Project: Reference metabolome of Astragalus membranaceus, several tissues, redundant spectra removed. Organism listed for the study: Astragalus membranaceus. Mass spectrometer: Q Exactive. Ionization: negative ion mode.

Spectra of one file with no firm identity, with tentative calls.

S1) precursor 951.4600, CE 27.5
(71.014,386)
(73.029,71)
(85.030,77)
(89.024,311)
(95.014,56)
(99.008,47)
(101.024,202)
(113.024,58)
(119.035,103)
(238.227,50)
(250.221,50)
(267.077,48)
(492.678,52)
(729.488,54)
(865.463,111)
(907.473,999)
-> Best ion formula, uncertain: C48H71O19-.
Fragment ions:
- 71.014 C3H3O2-
- 73.029 C3H5O2-
- 85.030 C4H5O2-
- 89.024 C3H5O3-
- 95.014 C5H3O2-
- 99.008 C4H3O3-
- 101.024 C4H5O3-
- 113.024 C5H5O3-
- 119.035 C4H7O4-
- 865.463 C45H69O16-
- 907.473 C47H71O17-

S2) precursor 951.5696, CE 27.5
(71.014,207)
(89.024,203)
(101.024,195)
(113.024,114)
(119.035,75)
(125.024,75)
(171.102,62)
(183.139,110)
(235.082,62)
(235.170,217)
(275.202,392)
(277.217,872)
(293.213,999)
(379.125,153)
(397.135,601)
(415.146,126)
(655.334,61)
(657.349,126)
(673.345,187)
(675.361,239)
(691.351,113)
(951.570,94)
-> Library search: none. No formula scored well. Low-mass fragments fit 125.024 C6H5O3-, 113.024 C5H5O3-, 101.024 C4H5O3-, 89.024 C3H5O3-, 71.014 C3H3O2-.

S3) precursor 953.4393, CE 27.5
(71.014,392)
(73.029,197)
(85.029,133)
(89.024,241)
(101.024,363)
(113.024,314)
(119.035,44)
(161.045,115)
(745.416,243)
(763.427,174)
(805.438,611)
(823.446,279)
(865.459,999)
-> Best ion formula, uncertain: C47H69O20-.
Fragment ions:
- 71.014 C3H3O2-
- 73.029 C3H5O2-
- 85.029 C4H5O2-
- 89.024 C3H5O3-
- 101.024 C4H5O3-
- 113.024 C5H5O3-
- 119.035 C4H7O4-
- 161.045 C6H9O5-
- 745.416 C41H61O12-
- 763.427 C41H63O13-
- 805.438 C43H65O14-
- 865.459 C45H69O16-

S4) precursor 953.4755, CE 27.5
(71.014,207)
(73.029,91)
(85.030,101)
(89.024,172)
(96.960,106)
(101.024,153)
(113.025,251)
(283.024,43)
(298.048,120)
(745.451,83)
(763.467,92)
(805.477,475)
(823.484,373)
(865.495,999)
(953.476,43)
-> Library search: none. No formula scored well. Low-mass fragments fit 113.025 C5H5O3-, 101.024 C4H5O3-, 89.024 C3H5O3-, 85.030 C4H5O2-, 73.029 C3H5O2-, 71.014 C3H3O2-.

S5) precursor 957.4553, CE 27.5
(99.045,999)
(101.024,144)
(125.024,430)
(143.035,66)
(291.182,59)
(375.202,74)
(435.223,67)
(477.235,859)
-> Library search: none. No formula scored well. Low-mass fragments fit 125.024 C6H5O3-, 101.024 C4H5O3-, 99.045 C5H7O2-.

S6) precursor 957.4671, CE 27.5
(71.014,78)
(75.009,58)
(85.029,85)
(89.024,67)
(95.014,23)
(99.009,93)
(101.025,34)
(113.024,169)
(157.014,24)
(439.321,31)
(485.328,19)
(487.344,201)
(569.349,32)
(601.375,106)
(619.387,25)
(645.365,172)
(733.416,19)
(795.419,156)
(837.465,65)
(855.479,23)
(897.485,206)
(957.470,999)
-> Likely formula C47H74O20 ([M-H]-, ion C47H73O20-). Likely class: Prenol lipids.
Chance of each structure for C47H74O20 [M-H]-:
- CC1(C)CCC2(C(=O)OC3OC(CO)C(O)C(O)C3O)CCC3(C)C(=CCC4C5(C)CC(O)C(OC6OC(C(=O)O)C(O)C(OC7OCC(O)C(O)C7O)C6O)C(C)(CO)C5CCC43C)C2C1, p=18%
- none of these, p=82%
Fragment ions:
- 71.014 C3H3O2-
- 75.009 C2H3O3-
- 85.029 C4H5O2-
- 89.024 C3H5O3-
- 95.014 C5H3O2-
- 99.009 C4H3O3-
- 101.025 C4H5O3-
- 113.024 C5H5O3-
- 157.014 C6H5O5-
- 439.321 C29H43O3-
- 485.328 C30H45O5-
- 487.344 C30H47O5-
- 569.349 C34H49O7-
- 601.375 C35H53O8-
- 619.387 C35H55O9-
- 645.365 C36H53O10-
- 733.416 C40H61O12-
- 795.419 C41H63O15-
- 837.465 C44H69O15-
- 855.479 C44H71O16-
- 957.470 precursor

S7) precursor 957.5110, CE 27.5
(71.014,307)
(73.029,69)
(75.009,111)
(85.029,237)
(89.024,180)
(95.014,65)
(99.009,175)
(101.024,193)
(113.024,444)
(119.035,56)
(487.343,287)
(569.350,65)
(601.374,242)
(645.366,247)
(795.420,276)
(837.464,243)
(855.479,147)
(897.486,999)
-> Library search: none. No formula scored well. Low-mass fragments fit 119.035 C4H7O4-, 113.024 C5H5O3-, 101.024 C4H5O3-, 99.009 C4H3O3-, 95.014 C5H3O2-, 89.024 C3H5O3-, 85.029 C4H5O2-, 75.009 C2H3O3-, 73.029 C3H5O2-, 71.014 C3H3O2-.

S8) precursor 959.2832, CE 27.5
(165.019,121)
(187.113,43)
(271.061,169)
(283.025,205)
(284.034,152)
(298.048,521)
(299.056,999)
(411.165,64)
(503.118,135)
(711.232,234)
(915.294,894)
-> Likely formula C45H52O23 ([M-H]-, ion C45H51O23-). Likely class: Flavonoids.
Fragment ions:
- 165.019 C8H5O4-
- 187.113 C13H15O-
- 271.061 C15H11O5-
- 284.034 C15H8O6-•
- 298.048 C16H10O6-•
- 299.056 C16H11O6-
- 711.232 C36H39O15-
- 915.294 C44H51O21-

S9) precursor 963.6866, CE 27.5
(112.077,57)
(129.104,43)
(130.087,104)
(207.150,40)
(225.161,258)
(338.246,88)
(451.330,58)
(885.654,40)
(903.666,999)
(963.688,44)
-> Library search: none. No formula scored well. Losses from the precursor: C2H4O2 to 903.666. Low-mass fragments fit 130.087 C6H12NO2-, 112.077 C6H10NO-.

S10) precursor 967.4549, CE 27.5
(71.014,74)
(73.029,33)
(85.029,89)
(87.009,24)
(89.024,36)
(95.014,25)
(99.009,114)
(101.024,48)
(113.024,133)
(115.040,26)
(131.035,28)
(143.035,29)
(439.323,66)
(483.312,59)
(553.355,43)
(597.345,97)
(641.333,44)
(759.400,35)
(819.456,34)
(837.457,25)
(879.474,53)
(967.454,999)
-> Likely formula C48H72O20 ([M-H]-, ion C48H71O20-).
Fragment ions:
- 71.014 C3H3O2-
- 73.029 C3H5O2-
- 85.029 C4H5O2-
- 87.009 C3H3O3-
- 89.024 C3H5O3-
- 95.014 C5H3O2-
- 99.009 C4H3O3-
- 101.024 C4H5O3-
- 113.024 C5H5O3-
- 115.040 C5H7O3-
- 131.035 C5H7O4-
- 143.035 C6H7O4-
- 439.323 C29H43O3-
- 483.312 C30H43O5-
- 553.355 C34H49O6-
- 597.345 C35H49O8-
- 641.333 C36H49O10-
- 759.400 C41H59O13-
- 819.456 C44H67O14-
- 879.474 C46H71O16-
- 967.454 precursor

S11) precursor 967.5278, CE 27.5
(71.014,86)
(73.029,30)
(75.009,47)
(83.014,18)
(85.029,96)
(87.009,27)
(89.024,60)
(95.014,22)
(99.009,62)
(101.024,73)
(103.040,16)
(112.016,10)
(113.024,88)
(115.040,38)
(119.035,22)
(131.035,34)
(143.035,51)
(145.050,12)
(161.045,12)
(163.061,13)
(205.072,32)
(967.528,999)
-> [M-H]- of C50H80O18; a weak lead is CC(=O)OC1CC(C)(C)CC2C3=CCC4C5(C)CCC(OC6OC(C(=O)O)C(O)C(O)C6OC6OC(CO)C(O)C(O)C6OC6OC(C)C(O)C(O)C6O)C(C)(C)C5CCC4(C)C3(C)CCC12C or something close to it. Likely class: Prenol lipids.
Fragment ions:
- 71.014 C3H3O2-
- 73.029 C3H5O2-
- 75.009 C2H3O3-
- 83.014 C4H3O2-
- 85.029 C4H5O2-
- 87.009 C3H3O3-
- 89.024 C3H5O3-
- 95.014 C5H3O2-
- 99.009 C4H3O3-
- 101.024 C4H5O3-
- 103.040 C4H7O3-
- 112.016 C5H4O3-•
- 113.024 C5H5O3-
- 115.040 C5H7O3-
- 119.035 C4H7O4-
- 131.035 C5H7O4-
- 143.035 C6H7O4-
- 145.050 C6H9O4-
- 161.045 C6H9O5-
- 163.061 C6H11O5-
- 205.072 C8H13O6-
- 967.528 precursor

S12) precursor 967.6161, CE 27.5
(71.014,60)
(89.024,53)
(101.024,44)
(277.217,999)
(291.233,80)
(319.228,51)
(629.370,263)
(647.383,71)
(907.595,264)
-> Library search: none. No formula scored well. Losses from the precursor: C2H4O2 to 907.595. Low-mass fragments fit 89.024 C3H5O3-, 71.014 C3H3O2-.

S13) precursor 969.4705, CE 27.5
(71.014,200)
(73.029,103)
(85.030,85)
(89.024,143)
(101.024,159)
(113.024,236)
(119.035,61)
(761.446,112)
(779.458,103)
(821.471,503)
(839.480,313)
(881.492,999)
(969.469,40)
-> Likely formula C48H74O20 ([M-H]-, ion C48H73O20-).
Fragment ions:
- 71.014 C3H3O2-
- 73.029 C3H5O2-
- 85.030 C4H5O2-
- 89.024 C3H5O3-
- 101.024 C4H5O3-
- 113.024 C5H5O3-
- 119.035 C4H7O4-
- 779.458 C42H67O13-
- 821.471 C44H69O14-
- 839.480 C44H71O15-
- 881.492 C46H73O16-
- 969.469 precursor

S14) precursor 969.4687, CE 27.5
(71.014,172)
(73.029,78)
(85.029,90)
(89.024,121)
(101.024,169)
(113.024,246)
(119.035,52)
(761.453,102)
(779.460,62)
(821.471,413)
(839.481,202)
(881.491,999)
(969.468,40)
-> Likely formula C48H74O20 ([M-H]-, ion C48H73O20-).
Fragment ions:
- 71.014 C3H3O2-
- 73.029 C3H5O2-
- 85.029 C4H5O2-
- 89.024 C3H5O3-
- 101.024 C4H5O3-
- 113.024 C5H5O3-
- 119.035 C4H7O4-
- 779.460 C42H67O13-
- 821.471 C44H69O14-
- 839.481 C44H71O15-
- 881.491 C46H73O16-
- 969.468 precursor

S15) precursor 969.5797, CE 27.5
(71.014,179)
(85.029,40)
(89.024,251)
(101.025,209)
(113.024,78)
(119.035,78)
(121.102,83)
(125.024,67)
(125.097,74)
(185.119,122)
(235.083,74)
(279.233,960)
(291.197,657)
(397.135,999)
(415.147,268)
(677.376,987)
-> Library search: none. No formula scored well. Low-mass fragments fit 125.097 C8H13O-, 121.102 C9H13-, 119.035 C4H7O4-, 113.024 C5H5O3-, 101.025 C4H5O3-, 89.024 C3H5O3-, 71.014 C3H3O2-.
